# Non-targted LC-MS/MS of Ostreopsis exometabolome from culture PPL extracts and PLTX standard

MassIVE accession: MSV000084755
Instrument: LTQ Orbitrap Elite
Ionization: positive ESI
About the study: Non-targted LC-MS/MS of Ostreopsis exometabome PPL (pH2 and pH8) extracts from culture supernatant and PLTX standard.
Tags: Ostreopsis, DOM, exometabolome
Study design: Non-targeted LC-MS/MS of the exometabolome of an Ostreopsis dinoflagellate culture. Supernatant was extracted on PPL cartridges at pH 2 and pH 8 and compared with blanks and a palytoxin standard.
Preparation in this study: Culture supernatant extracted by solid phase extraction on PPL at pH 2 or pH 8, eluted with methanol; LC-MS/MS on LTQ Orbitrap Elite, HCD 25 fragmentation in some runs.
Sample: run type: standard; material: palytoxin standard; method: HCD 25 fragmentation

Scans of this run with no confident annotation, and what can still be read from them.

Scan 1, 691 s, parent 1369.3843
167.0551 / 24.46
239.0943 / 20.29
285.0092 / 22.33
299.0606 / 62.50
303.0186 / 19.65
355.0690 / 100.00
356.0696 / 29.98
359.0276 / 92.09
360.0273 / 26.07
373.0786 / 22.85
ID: Likely siloxane background ion. (p = 0.95)

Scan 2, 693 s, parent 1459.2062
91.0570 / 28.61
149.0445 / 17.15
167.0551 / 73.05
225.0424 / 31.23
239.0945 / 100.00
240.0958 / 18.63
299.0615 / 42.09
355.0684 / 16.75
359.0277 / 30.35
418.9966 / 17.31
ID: Likely siloxane background ion. (p = 0.95)

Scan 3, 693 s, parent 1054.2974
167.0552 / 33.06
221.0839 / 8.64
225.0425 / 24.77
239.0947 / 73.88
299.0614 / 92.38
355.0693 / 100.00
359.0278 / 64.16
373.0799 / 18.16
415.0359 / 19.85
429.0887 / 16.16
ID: Likely siloxane background ion. (p = 0.95)

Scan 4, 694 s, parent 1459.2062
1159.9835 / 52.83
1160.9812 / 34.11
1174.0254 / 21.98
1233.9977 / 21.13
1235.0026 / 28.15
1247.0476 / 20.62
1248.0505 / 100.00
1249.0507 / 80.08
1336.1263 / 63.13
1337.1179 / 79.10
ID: Likely siloxane background ion. This scan alone may not settle the call. (p = 0.93)

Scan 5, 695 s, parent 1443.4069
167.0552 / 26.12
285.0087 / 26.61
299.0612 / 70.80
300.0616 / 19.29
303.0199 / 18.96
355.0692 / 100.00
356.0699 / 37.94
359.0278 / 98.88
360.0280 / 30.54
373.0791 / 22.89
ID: Likely siloxane background ion. (p = 0.95)

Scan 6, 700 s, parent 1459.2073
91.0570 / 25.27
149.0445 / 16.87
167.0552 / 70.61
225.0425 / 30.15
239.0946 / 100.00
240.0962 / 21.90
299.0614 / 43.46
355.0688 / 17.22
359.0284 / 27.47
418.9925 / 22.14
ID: Likely siloxane background ion. (p = 0.95)

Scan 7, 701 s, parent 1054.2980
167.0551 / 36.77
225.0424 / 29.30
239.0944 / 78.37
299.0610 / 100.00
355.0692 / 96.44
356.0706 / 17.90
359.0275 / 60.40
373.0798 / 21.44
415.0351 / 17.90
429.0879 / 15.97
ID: Likely siloxane background ion. (p = 0.95)

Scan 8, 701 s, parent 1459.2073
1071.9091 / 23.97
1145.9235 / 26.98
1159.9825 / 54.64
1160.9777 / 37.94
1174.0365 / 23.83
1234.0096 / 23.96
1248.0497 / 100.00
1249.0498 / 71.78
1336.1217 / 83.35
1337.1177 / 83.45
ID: Likely siloxane background ion. This scan alone may not settle the call. (p = 0.93)

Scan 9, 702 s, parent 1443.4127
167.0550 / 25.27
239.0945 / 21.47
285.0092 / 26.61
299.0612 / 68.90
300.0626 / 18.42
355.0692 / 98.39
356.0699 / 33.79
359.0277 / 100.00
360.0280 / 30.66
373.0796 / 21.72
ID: Likely siloxane background ion. (p = 0.95)

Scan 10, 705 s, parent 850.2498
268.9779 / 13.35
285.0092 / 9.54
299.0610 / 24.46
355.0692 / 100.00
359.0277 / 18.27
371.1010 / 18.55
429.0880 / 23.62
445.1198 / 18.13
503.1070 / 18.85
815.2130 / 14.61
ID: Likely siloxane background ion. (p = 0.95)

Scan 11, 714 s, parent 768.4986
490.4614 / 10.29 <C32H60NO2+>
508.4710 / 80.47 <C32H62NO3+>
529.2378 / 3.32
580.8812 / 3.36
624.0051 / 3.50
750.4901 / 100.00 <C38H73NO11P+ (H2O lost)>
ID: Ion C38H75NO12P+, likely [M+H]+ of C38H74NO12P; structure open. Likely class: Glycerophospholipids. This scan alone may not settle the call. (p = 0.89)

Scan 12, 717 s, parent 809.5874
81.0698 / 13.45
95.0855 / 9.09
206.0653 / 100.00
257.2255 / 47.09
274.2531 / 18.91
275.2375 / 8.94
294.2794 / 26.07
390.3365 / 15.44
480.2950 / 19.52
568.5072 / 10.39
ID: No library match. No formula scored well. By mass alone: 95.0855 C7H11+, 81.0698 C6H9+.
